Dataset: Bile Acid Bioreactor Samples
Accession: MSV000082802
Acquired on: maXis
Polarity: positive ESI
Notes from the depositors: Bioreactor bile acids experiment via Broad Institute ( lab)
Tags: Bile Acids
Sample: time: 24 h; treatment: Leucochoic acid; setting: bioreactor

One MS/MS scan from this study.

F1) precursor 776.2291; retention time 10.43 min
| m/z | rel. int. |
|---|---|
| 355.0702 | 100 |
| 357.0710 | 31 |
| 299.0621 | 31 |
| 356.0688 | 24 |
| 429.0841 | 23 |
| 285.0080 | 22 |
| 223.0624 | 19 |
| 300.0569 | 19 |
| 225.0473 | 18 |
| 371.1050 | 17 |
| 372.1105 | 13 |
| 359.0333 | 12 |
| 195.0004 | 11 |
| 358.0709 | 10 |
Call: Reads as siloxane background ion.
